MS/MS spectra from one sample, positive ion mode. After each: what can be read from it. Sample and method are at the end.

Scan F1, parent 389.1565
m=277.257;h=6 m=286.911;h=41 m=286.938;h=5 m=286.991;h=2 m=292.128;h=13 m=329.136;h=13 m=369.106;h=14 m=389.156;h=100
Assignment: Tentative composition C19H26NaO7+. RT = 491 s

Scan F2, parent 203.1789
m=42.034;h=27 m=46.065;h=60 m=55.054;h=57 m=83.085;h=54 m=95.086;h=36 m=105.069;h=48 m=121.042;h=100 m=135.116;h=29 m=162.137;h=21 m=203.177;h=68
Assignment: Losses from the precursor: C5H8 to 135.116. Small ions: 105.069 C8H9+, 95.086 C7H11+, 83.085 C6H11+, 55.054 C4H7+. RT = 472 s

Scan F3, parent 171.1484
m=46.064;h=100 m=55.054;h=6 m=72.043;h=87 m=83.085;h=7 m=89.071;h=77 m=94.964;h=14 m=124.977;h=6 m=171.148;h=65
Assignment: [M+H]+ of C9H18N2O, probably 3-Cyclohexyl-1,1-dimethylurea, CN(C)C(=O)NC1CCCCC1. Class: Organic carbonic acids and derivatives. RT = 484 s.
Chance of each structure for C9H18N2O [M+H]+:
- 74% 3-Cyclohexyl-1,1-dimethylurea, CN(C)C(=O)NC1CCCCC1
- 26% none of these
Fragment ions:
- m/z 171.148 precursor
- m/z 89.071 C3H9N2O+
- m/z 83.085 C6H11+ (piece *C1CCCCC1)
- m/z 72.043 C3H6NO+
- m/z 55.054 C4H7+
- m/z 46.064 C2H8N+

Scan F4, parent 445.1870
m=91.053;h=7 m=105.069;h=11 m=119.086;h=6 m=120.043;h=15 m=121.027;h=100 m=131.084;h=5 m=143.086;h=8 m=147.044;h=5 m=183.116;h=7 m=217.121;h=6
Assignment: C24H29O8+; most likely C24H28O8 as [M+H]+. No structure assigned. This scan alone may not settle the call. RT = 481 s.
Chance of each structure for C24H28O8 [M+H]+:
- 17% 14-Deacetyl astellolide B, CC(=O)OCC12CCCC(C)(CO)C1C(OC(=O)c1ccc(O)cc1)CC1=C2COC1=O
- 14% Astellolide G, CC(=O)OCC1(C)CCCC2(CO)C3=C(CC(OC(=O)c4ccc(O)cc4)C12)C(=O)OC3
- 69% none of these
Fragment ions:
- m/z 217.121 C14H17O2+
- m/z 183.116 C14H15+
- m/z 147.044 C9H7O2+
- m/z 143.086 C11H11+
- m/z 121.027 C7H5O2+
- m/z 119.086 C9H11+
- m/z 105.069 C8H9+

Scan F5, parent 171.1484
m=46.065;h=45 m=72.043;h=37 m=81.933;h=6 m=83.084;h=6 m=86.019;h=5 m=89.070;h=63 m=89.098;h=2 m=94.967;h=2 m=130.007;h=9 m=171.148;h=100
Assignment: C9H19N2O+; most likely C9H18N2O as [M+H]+. No structure assigned. Class: Organic carbonic acids and derivatives. This scan alone may not settle the call. RT = 467 s.
Chance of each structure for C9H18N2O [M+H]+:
- 35% 3-Cyclohexyl-1,1-dimethylurea, CN(C)C(=O)NC1CCCCC1
- 65% none of these
Fragment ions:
- m/z 171.148 precursor
- m/z 89.070 C3H9N2O+
- m/z 72.043 C3H6NO+
- m/z 46.065 C2H8N+

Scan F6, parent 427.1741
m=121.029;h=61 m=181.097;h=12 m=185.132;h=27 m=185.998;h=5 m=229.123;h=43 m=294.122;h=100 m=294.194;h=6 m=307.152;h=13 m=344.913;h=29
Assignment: Tentative composition C24H27O7+. This ion alone may not settle the call. RT = 480 s.
Fragment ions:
- m/z 307.152 C17H23O5+
- m/z 229.123 C15H17O2+
- m/z 185.132 C14H17+
- m/z 121.029 C7H5O2+

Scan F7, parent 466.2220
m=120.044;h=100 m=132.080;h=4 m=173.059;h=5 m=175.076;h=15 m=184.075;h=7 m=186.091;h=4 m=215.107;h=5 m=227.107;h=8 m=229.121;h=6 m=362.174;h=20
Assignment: Tentative composition C27H32NO6+. RT = 496 s.
Fragment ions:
- m/z 362.174 C23H24NO3+
- m/z 229.121 C15H17O2+
- m/z 227.107 C15H15O2+
- m/z 215.107 C14H15O2+
- m/z 184.075 C12H10NO+
- m/z 175.076 C11H11O2+
- m/z 173.059 C11H9O2+
- m/z 132.080 C9H10N+
- m/z 120.044 C7H6NO+

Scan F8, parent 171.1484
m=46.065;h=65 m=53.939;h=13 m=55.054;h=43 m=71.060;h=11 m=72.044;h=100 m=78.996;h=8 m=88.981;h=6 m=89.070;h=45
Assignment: [M+H]+ of C9H18N2O, probably 3-Cyclohexyl-1,1-dimethylurea, CN(C)C(=O)NC1CCCCC1. Class: Organic carbonic acids and derivatives. RT = 470 s.
Chance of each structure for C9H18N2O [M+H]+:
- 73% 3-Cyclohexyl-1,1-dimethylurea, CN(C)C(=O)NC1CCCCC1
- 27% none of these
Fragment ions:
- m/z 89.070 C3H9N2O+
- m/z 72.044 C3H6NO+
- m/z 71.060 C3H7N2+
- m/z 55.054 C4H7+
- m/z 46.065 C2H8N+

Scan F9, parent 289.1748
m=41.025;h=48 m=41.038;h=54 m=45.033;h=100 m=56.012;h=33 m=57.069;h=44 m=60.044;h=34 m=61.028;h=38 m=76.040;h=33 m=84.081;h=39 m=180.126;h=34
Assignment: Small ions: 84.081 C5H10N+, 76.040 C2H6NO2+, 61.028 C2H5O2+, 60.044 C2H6NO+, 57.069 C4H9+, 45.033 C2H5O+, 41.038 C3H5+. Often a marker: 84.081 (lysine or pipecolate immonium); isomers are possible. Tentative formulas, best first: C13H25N2O5+ (score 0.18, explains 73%). RT = 492 s

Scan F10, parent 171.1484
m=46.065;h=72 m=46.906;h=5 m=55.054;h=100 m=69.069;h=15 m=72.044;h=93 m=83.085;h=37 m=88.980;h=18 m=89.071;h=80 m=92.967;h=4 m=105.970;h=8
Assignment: [M+H]+ of C9H18N2O, probably 3-Cyclohexyl-1,1-dimethylurea, CN(C)C(=O)NC1CCCCC1. Class: Organic carbonic acids and derivatives. RT = 474 s.
Chance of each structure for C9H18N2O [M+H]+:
- 73% 3-Cyclohexyl-1,1-dimethylurea, CN(C)C(=O)NC1CCCCC1
- 27% none of these
Fragment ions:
- m/z 89.071 C3H9N2O+
- m/z 83.085 C6H11+ (piece *C1CCCCC1)
- m/z 72.044 C3H6NO+
- m/z 55.054 C4H7+
- m/z 46.065 C2H8N+

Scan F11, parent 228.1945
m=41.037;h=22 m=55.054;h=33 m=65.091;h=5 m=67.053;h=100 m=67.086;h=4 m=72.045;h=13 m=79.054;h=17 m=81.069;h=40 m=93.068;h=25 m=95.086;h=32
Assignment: Composition C13H26NO2+; not identified further. This scan alone may not settle the call. RT = 483 s

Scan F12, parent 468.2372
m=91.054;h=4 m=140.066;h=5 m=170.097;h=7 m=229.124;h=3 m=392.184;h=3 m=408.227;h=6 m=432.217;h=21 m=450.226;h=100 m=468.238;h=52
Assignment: Tentative composition C27H34NO6+. RT = 478 s.
Fragment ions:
- m/z 468.238 precursor
- m/z 450.226 C27H32NO5+
- m/z 432.217 C27H30NO4+
- m/z 91.054 C7H7+

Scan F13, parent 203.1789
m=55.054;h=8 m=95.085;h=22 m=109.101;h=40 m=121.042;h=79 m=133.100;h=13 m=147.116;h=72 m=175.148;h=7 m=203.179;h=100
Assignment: Tentative composition C15H23+. RT = 469 s.
Fragment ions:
- m/z 203.179 precursor
- m/z 175.148 C13H19+
- m/z 147.116 C11H15+
- m/z 133.100 C10H13+
- m/z 109.101 C8H13+
- m/z 95.085 C7H11+
- m/z 55.054 C4H7+

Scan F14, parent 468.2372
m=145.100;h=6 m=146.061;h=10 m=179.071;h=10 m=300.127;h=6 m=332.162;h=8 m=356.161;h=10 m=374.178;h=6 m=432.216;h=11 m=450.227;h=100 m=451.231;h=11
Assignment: Tentative composition C27H34NO6+. RT = 478 s.
Fragment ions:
- m/z 450.227 C27H32NO5+
- m/z 432.216 C27H30NO4+
- m/z 145.100 C11H13+

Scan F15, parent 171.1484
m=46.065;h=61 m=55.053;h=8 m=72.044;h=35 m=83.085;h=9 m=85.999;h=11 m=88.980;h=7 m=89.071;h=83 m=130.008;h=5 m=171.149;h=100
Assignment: [M+H]+ of C9H18N2O, probably 3-Cyclohexyl-1,1-dimethylurea, CN(C)C(=O)NC1CCCCC1. Class: Organic carbonic acids and derivatives. RT = 470 s.
Chance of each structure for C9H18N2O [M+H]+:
- 73% 3-Cyclohexyl-1,1-dimethylurea, CN(C)C(=O)NC1CCCCC1
- 27% none of these
Fragment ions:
- m/z 171.149 precursor
- m/z 89.071 C3H9N2O+
- m/z 83.085 C6H11+ (piece *C1CCCCC1)
- m/z 72.044 C3H6NO+
- m/z 46.065 C2H8N+

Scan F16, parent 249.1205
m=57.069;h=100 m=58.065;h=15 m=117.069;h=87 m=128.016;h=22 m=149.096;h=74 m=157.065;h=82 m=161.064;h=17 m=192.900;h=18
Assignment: Small ions: 149.096 C10H13O+, 58.065 C3H8N+, 57.069 C4H9+. RT = 469 s

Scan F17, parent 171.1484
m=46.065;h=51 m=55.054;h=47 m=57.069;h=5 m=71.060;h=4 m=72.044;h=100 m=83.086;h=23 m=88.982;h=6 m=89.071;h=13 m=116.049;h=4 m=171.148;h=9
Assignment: [M+H]+ of C9H18N2O, probably 3-Cyclohexyl-1,1-dimethylurea, CN(C)C(=O)NC1CCCCC1. Class: Organic carbonic acids and derivatives. RT = 471 s.
Chance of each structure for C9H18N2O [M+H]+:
- 74% 3-Cyclohexyl-1,1-dimethylurea, CN(C)C(=O)NC1CCCCC1
- 26% none of these
Fragment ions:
- m/z 171.148 precursor
- m/z 89.071 C3H9N2O+
- m/z 83.086 C6H11+ (piece *C1CCCCC1)
- m/z 72.044 C3H6NO+
- m/z 57.069 C4H9+
- m/z 55.054 C4H7+
- m/z 46.065 C2H8N+

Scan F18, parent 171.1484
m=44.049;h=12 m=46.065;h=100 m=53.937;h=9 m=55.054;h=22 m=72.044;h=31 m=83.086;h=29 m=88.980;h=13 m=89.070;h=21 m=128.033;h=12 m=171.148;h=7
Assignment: [M+H]+ of C9H18N2O, probably 3-Cyclohexyl-1,1-dimethylurea, CN(C)C(=O)NC1CCCCC1. Class: Organic carbonic acids and derivatives. RT = 475 s.
Chance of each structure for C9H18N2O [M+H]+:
- 72% 3-Cyclohexyl-1,1-dimethylurea, CN(C)C(=O)NC1CCCCC1
- 28% none of these
Fragment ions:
- m/z 171.148 precursor
- m/z 89.070 C3H9N2O+
- m/z 83.086 C6H11+ (piece *C1CCCCC1)
- m/z 72.044 C3H6NO+
- m/z 55.054 C4H7+
- m/z 46.065 C2H8N+
- m/z 44.049 C2H6N+

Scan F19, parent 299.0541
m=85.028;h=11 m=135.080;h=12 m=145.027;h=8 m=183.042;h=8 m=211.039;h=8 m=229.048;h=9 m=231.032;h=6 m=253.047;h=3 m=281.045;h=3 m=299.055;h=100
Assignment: Composition C16H11O6+; not identified further. RT = 495 s.
Chance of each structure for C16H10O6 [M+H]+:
- 19% (5,8-dihydroxy-9,10-dioxoanthracen-1-yl) acetate, CC(=O)Oc1cccc2c1C(=O)c1c(O)ccc(O)c1C2=O
- 4% 8-acetyl-9-hydroxy-[1,3]benzodioxolo[6,7-c]chromen-6-one, CC(=O)c1c(O)ccc2c1oc(=O)c1ccc3c(c12)OCO3
- 3% 7-acetyl-1,3,6-trihydroxyanthracene-9,10-dione, CC(=O)c1cc2c(cc1O)C(=O)c1cc(O)cc(O)c1C2=O
- 74% none of these
Fragment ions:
- m/z 299.055 precursor
- m/z 281.045 C16H9O5+
- m/z 229.048 C13H9O4+
- m/z 211.039 C13H7O3+
- m/z 145.027 C9H5O2+
- m/z 85.028 C4H5O2+

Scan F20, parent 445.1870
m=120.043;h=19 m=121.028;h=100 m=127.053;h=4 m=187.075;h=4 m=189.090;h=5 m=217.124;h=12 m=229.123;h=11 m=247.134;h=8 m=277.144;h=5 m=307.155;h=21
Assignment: C24H29O8+; most likely C24H28O8 as [M+H]+. No structure assigned. RT = 480 s.
Chance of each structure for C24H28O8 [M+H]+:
- 28% 14-Deacetyl astellolide B, CC(=O)OCC12CCCC(C)(CO)C1C(OC(=O)c1ccc(O)cc1)CC1=C2COC1=O
- 22% Astellolide G, CC(=O)OCC1(C)CCCC2(CO)C3=C(CC(OC(=O)c4ccc(O)cc4)C12)C(=O)OC3
- 50% none of these
Fragment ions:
- m/z 307.155 C17H23O5+
- m/z 277.144 C16H21O4+
- m/z 229.123 C15H17O2+
- m/z 189.090 C12H13O2+
- m/z 187.075 C12H11O2+
- m/z 121.028 C7H5O2+

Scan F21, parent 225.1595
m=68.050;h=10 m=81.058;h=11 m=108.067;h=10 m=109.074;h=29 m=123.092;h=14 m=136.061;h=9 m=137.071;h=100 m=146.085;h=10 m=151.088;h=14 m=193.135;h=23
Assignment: [M+H]+ of C12H20N2O2; best candidate, uncertain: Aspergillic acid, CCC(C)c1cnc(CC(C)C)c(=O)n1O. Class: Diazines. This scan alone may not settle the call. RT = 495 s.
Chance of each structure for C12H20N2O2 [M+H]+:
- 61% Aspergillic acid, CCC(C)c1cnc(CC(C)C)c(=O)n1O
- 10% Neoaspergillic acid, CC(C)Cc1ncc(CC(C)C)[n+]([O-])c1O
- 29% none of these
Fragment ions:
- m/z 137.071 C7H9N2O+
- m/z 123.092 C7H11N2+
- m/z 68.050 C4H6N+

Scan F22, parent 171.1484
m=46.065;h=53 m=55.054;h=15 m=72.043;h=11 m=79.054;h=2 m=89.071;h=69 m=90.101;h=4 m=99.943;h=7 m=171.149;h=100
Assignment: [M+H]+ of C9H18N2O, probably 3-Cyclohexyl-1,1-dimethylurea, CN(C)C(=O)NC1CCCCC1. Class: Organic carbonic acids and derivatives. RT = 479 s.
Chance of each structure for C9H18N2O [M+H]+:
- 72% 3-Cyclohexyl-1,1-dimethylurea, CN(C)C(=O)NC1CCCCC1
- 28% none of these
Fragment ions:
- m/z 171.149 precursor
- m/z 89.071 C3H9N2O+
- m/z 72.043 C3H6NO+
- m/z 55.054 C4H7+
- m/z 46.065 C2H8N+

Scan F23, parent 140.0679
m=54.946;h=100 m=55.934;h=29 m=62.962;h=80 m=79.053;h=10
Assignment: Tentative composition C5H11NNaO2+. This scan alone may not settle the call. Much of the strong signal is not assigned to this ion. RT = 475 s

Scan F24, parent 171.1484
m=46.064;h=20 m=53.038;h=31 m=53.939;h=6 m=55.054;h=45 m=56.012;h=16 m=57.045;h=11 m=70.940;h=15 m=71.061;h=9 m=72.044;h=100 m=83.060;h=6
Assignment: C9H19N2O+; most likely C9H18N2O as [M+H]+. No structure assigned. RT = 468 s.
Chance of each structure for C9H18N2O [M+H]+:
- 11% 3-Cyclohexyl-1,1-dimethylurea, CN(C)C(=O)NC1CCCCC1
- 89% none of these
Fragment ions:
- m/z 83.060 C4H7N2+
- m/z 72.044 C3H6NO+
- m/z 71.061 C3H7N2+
- m/z 57.045 C2H5N2+
- m/z 56.012 C2H2NO+
- m/z 55.054 C4H7+
- m/z 53.038 C4H5+
- m/z 46.064 C2H8N+

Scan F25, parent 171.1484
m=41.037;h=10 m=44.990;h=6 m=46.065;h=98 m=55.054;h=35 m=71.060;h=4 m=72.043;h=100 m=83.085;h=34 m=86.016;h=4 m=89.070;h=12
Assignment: [M+H]+ of C9H18N2O, probably 3-Cyclohexyl-1,1-dimethylurea, CN(C)C(=O)NC1CCCCC1. Class: Organic carbonic acids and derivatives. RT = 467 s.
Chance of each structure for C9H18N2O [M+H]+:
- 74% 3-Cyclohexyl-1,1-dimethylurea, CN(C)C(=O)NC1CCCCC1
- 26% none of these
Fragment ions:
- m/z 89.070 C3H9N2O+
- m/z 83.085 C6H11+ (piece *C1CCCCC1)
- m/z 72.043 C3H6NO+
- m/z 71.060 C3H7N2+
- m/z 55.054 C4H7+
- m/z 46.065 C2H8N+

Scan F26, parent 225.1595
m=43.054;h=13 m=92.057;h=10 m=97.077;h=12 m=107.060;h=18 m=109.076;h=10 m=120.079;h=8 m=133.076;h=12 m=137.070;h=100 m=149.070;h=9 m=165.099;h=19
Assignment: Tentative composition C12H21N2O2+. RT = 492 s.
Fragment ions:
- m/z 137.070 C7H9N2O+
- m/z 109.076 C6H9N2+
- m/z 107.060 C6H7N2+
- m/z 43.054 C3H7+

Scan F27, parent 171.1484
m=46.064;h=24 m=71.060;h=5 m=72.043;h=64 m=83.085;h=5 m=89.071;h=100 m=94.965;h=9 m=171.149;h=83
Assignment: C9H19N2O+; most likely C9H18N2O as [M+H]+. No structure assigned. Class: Organic carbonic acids and derivatives. This scan alone may not settle the call. RT = 475 s.
Chance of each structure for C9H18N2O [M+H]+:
- 35% 3-Cyclohexyl-1,1-dimethylurea, CN(C)C(=O)NC1CCCCC1
- 65% none of these
Fragment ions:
- m/z 171.149 precursor
- m/z 89.071 C3H9N2O+
- m/z 83.085 C6H11+
- m/z 71.060 C3H7N2+
- m/z 46.064 C2H8N+

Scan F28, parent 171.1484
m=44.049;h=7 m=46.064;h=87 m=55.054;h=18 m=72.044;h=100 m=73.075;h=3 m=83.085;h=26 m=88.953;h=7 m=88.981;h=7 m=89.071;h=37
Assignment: [M+H]+ of C9H18N2O, probably 3-Cyclohexyl-1,1-dimethylurea, CN(C)C(=O)NC1CCCCC1. Class: Organic carbonic acids and derivatives. RT = 476 s.
Chance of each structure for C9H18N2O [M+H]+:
- 74% 3-Cyclohexyl-1,1-dimethylurea, CN(C)C(=O)NC1CCCCC1
- 26% none of these
Fragment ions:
- m/z 89.071 C3H9N2O+
- m/z 83.085 C6H11+ (piece *C1CCCCC1)
- m/z 72.044 C3H6NO+
- m/z 55.054 C4H7+
- m/z 46.064 C2H8N+
- m/z 44.049 C2H6N+

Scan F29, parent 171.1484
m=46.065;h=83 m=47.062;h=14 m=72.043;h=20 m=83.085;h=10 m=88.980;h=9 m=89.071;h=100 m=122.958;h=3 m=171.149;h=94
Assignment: [M+H]+ of C9H18N2O, probably 3-Cyclohexyl-1,1-dimethylurea, CN(C)C(=O)NC1CCCCC1. Class: Organic carbonic acids and derivatives. RT = 468 s.
Chance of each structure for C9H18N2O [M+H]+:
- 71% 3-Cyclohexyl-1,1-dimethylurea, CN(C)C(=O)NC1CCCCC1
- 29% none of these
Fragment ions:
- m/z 171.149 precursor
- m/z 89.071 C3H9N2O+
- m/z 83.085 C6H11+ (piece *C1CCCCC1)
- m/z 72.043 C3H6NO+
- m/z 46.065 C2H8N+

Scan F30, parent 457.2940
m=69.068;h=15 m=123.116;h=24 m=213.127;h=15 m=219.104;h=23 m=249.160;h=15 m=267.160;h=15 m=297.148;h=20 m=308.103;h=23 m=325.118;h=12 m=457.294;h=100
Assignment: Tentative composition C28H41O5+. RT = 465 s.
Fragment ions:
- m/z 457.294 precursor
- m/z 297.148 C19H21O3+
- m/z 213.127 C15H17O+
- m/z 123.116 C9H15+

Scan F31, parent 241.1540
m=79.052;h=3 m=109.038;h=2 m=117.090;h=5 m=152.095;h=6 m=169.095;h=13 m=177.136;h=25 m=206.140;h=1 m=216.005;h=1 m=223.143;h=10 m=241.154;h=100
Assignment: Tentative composition C12H21N2O3+. This scan alone may not settle the call. RT = 472 s.
Chance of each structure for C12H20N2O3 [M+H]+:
- 24% Neohydroxyaspergillic Acid, CC(C)Cc1ncc(C(O)C(C)C)n(O)c1=O
- 15% CCC(C)(O)c1cnc(CC(C)C)c(=O)n1O
- 61% none of these
Fragment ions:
- m/z 241.154 precursor
- m/z 223.143 C12H19N2O2+
- m/z 152.095 C8H12N2O+•
- m/z 117.090 C6H13O2+

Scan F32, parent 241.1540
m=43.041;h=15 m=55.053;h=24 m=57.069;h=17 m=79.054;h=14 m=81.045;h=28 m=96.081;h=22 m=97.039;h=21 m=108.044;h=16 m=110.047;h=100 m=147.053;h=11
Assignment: Tentative composition C12H21N2O3+. RT = 472 s.
Chance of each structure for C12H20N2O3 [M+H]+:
- 12% Tetrabarbital, CCCC(CC)C1(CC)C(=O)NC(=O)NC1=O
- 4% SCRC99-5, CCC(C)c1oc(C(C)C)nc1C(=O)NOC
- 84% none of these
Fragment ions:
- m/z 110.047 C5H6N2O+•
- m/z 108.044 C6H6NO+
- m/z 97.039 C4H5N2O+
- m/z 96.081 C6H10N+
- m/z 81.045 C4H5N2+
- m/z 79.054 C6H7+
- m/z 57.069 C4H9+

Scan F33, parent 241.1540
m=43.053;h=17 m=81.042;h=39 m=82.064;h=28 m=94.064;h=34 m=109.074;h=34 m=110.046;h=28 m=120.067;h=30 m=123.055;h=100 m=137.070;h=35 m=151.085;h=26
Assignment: C12H21N2O3+; most likely C12H20N2O3 as [M+H]+. No structure assigned. RT = 477 s.
Chance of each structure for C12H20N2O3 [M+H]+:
- 31% Neohydroxyaspergillic Acid, CC(C)Cc1ncc(C(O)C(C)C)n(O)c1=O
- 12% CC(C)Cc1ncc(C(O)C(C)C)[n+]([O-])c1O
- 57% none of these
Fragment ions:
- m/z 137.070 C7H9N2O+
- m/z 123.055 C6H7N2O+
- m/z 120.067 C7H8N2+•
- m/z 94.064 C6H8N+

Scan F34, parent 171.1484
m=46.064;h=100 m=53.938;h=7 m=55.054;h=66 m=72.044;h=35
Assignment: C9H19N2O+; most likely C9H18N2O as [M+H]+. No structure assigned. Class: Organic carbonic acids and derivatives. RT = 484 s.
Chance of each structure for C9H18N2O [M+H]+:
- 28% 3-Cyclohexyl-1,1-dimethylurea, CN(C)C(=O)NC1CCCCC1
- 72% none of these
Fragment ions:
- m/z 72.044 C3H6NO+
- m/z 55.054 C4H7+

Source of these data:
Sample origin: Aspergillus section Flavi
Mass spectrometer: Agilent Quadrupole Time-of-Flight LC/MS
Preparation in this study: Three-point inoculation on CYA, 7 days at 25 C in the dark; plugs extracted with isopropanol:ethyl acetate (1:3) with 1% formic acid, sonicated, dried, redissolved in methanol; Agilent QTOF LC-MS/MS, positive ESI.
Material: agar culture plugs
Extract: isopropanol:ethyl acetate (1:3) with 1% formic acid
Medium: Czapek yeast agar (CYA)
Time: 7 days
Title: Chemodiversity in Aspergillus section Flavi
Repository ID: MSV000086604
